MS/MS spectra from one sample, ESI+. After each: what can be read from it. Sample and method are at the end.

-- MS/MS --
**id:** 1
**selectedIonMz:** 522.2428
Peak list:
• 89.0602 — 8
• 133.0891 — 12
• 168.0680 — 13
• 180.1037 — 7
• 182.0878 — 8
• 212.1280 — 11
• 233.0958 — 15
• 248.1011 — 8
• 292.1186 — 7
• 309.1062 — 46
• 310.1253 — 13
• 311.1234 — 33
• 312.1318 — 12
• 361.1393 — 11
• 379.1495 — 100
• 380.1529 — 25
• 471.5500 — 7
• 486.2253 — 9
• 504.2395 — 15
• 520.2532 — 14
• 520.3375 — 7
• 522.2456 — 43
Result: Fragments with one fitting formula: 89.0602 C4H9O2+. It comes off at 3.3 min.

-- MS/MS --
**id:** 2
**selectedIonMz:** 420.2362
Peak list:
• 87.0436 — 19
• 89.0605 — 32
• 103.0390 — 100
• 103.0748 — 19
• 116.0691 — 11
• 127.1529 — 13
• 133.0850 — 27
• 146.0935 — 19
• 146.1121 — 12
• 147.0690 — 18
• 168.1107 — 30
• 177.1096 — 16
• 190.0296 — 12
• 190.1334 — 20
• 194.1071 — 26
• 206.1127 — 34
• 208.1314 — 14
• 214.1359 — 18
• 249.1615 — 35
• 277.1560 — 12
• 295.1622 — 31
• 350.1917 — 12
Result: Fragments with one fitting formula: 103.0390 C4H7O3+, 89.0605 C4H9O2+, 87.0436 C4H7O2+. Commonly read as 89.0605 (polyethylene glycol unit), though other structures fit. It comes off at 3.3 min.

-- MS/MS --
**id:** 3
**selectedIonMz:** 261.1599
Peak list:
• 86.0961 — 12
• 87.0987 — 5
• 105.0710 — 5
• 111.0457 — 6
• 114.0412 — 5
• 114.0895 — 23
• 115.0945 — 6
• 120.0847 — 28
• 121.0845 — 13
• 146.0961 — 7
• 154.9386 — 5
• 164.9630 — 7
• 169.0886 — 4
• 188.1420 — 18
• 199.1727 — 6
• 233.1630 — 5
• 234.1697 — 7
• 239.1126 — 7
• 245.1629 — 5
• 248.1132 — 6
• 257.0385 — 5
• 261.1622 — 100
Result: Fragments with one fitting formula: 146.0961 C10H12N+, 86.0961 C5H12N+. Commonly read as 86.0961 (leucine or isoleucine immonium), though other structures fit. It comes off at 3.5 min.

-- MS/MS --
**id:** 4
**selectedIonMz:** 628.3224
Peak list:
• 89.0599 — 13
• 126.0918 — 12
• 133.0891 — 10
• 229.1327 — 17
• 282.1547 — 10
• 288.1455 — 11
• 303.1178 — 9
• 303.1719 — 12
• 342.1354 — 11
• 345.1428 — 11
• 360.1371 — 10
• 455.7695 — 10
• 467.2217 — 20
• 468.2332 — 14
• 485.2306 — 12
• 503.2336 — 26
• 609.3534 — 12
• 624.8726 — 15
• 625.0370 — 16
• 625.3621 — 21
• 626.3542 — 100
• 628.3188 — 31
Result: Fragments with one fitting formula: 126.0918 C7H12NO+, 89.0599 C4H9O2+. It comes off at 3.6 min.

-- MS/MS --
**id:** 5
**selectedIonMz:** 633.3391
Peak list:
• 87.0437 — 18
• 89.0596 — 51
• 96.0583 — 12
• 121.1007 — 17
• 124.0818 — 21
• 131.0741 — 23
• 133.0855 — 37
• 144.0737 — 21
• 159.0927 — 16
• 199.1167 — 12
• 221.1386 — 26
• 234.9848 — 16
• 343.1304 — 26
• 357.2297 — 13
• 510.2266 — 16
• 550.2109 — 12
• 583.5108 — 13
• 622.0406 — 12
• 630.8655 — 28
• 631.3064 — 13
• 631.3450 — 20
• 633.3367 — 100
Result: Tentative composition C36H50NaO8+. This ion alone may not settle the call. It comes off at 3.7 min.

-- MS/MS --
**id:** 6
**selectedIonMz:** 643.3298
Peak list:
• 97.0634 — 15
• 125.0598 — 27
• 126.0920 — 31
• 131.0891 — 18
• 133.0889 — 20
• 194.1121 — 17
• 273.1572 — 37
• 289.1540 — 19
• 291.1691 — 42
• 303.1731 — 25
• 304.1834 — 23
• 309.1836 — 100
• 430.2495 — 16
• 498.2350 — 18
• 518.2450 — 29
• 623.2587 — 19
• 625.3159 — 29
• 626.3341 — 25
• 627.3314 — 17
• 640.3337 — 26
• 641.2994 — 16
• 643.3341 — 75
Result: Precursor loses H2O to 625.3159. Fragments with one fitting formula: 126.0920 C7H12NO+, 125.0598 C7H9O2+. It comes off at 3.8 min.

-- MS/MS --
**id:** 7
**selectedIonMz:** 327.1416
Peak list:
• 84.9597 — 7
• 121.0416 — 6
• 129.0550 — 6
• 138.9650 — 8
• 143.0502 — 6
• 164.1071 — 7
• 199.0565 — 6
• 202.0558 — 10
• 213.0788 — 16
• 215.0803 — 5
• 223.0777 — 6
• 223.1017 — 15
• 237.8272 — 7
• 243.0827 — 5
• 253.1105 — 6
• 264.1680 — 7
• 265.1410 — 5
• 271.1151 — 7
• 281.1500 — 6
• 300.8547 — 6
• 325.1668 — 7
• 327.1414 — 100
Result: Fragments with one fitting formula: 164.1071 C10H14NO+, 129.0550 C6H9O3+. It comes off at 3.9 min.

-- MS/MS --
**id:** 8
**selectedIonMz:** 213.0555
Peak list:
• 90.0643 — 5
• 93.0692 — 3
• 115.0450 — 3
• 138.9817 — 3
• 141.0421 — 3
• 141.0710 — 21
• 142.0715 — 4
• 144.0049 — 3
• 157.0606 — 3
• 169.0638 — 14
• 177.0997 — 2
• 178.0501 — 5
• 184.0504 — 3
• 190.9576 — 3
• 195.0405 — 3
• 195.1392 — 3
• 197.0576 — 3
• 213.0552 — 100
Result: Tentative composition C13H9O3+. It comes off at 4.1 min.

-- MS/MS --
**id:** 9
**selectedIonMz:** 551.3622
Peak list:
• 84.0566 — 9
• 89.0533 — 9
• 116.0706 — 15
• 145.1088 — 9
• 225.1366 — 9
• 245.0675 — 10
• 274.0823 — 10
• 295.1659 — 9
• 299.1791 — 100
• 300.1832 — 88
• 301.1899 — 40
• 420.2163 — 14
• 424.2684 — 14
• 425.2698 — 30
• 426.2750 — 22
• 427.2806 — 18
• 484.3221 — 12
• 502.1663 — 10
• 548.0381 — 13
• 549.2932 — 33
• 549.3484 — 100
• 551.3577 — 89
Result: Fragments with one fitting formula: 116.0706 C5H10NO2+. It comes off at 4.2 min.

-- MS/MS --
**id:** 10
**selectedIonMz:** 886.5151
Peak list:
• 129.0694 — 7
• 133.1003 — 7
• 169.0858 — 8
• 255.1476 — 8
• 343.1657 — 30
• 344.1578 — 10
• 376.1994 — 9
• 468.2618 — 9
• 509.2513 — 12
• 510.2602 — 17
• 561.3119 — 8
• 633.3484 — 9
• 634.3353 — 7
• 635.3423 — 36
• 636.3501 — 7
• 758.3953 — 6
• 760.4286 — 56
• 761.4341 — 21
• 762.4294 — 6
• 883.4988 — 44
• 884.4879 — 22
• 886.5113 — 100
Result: Fragments with one fitting formula: 133.1003 C10H13+, 129.0694 C10H9+. It comes off at 4.3 min.

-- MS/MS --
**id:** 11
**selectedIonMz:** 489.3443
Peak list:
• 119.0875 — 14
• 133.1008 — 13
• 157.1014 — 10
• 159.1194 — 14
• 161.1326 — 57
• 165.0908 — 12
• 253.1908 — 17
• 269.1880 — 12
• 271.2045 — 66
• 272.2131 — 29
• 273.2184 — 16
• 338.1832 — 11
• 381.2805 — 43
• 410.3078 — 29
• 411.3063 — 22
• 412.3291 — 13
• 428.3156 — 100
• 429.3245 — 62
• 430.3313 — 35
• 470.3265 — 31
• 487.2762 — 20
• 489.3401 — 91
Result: Precursor loses C2H4O2 to 429.3245. Fragments with one fitting formula: 161.1326 C12H17+, 157.1014 C12H13+, 133.1008 C10H13+. It comes off at 4.6 min.

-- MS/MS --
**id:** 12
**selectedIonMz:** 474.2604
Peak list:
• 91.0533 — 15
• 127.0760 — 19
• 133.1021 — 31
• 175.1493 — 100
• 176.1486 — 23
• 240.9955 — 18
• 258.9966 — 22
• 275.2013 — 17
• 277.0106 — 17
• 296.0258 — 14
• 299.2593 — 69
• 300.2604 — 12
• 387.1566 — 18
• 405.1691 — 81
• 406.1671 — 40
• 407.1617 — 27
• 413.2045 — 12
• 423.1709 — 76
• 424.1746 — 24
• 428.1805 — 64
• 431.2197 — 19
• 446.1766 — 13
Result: Tentative composition C21H42NNaO7P+. This ion alone may not settle the call. Much of the strong signal is not assigned to this ion. It comes off at 5.4 min.

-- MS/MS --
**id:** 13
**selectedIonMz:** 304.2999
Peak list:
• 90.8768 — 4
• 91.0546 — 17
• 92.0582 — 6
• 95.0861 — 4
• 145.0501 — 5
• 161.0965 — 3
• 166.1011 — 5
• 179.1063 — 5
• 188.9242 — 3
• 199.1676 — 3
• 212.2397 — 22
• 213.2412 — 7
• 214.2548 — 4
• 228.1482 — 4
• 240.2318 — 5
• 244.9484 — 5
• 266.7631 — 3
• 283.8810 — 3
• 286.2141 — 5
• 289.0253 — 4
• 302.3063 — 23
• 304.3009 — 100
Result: Composition C21H38N+; not identified further. It comes off at 6.0 min.

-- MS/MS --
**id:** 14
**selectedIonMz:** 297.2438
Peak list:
• 81.0686 — 11
• 95.0868 — 16
• 96.0872 — 8
• 109.1005 — 9 = C8H13+ (C10H20O3 lost)
• 119.0851 — 9 = C9H11+ (C9H22O3 lost)
• 126.1024 — 6
• 127.1121 — 21 = C8H15O+ (C10H18O2 lost)
• 135.1171 — 9 = C10H15+ (C8H18O3 lost)
• 151.1496 — 11
• 169.1608 — 12
• 170.1637 — 6
• 183.1381 — 100 = C11H19O2+ (C7H14O lost)
• 184.1422 — 7
• 195.1757 — 15
• 239.2358 — 6 = C16H31O+ (C2H2O2 lost)
• 243.2108 — 8 = C18H27+ (3 H2O lost)
• 251.2394 — 39
• 252.2387 — 8
• 261.2234 — 8
• 279.2322 — 80 = C18H31O2+ (H2O lost)
• 280.2325 — 12
• 297.2433 — 31 = C18H33O3+ (precursor)
Result: Likely formula C18H32O3 ([M+H]+, ion C18H33O3+). This scan alone may not settle the call. It comes off at 6.4 min.

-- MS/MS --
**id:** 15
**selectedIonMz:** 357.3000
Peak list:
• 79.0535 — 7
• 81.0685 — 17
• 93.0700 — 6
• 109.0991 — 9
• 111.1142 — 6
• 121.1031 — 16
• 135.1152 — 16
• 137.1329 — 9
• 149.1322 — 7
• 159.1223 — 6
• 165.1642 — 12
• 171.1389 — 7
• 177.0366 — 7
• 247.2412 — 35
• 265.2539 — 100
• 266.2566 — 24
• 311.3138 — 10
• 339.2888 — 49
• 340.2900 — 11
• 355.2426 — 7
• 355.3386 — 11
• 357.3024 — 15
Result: Tentative composition C21H41O4+. This spectrum alone may not be enough to confirm it. It comes off at 6.4 min.

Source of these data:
Organism or sample type: Homo sapiens
MS platform: maXis
Study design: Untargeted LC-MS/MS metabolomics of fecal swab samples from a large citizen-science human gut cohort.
Material: feces
Extract: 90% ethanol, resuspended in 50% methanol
Clinical group: unhealthy (not otherwise specified)
Title: AmericanGut3K dataset
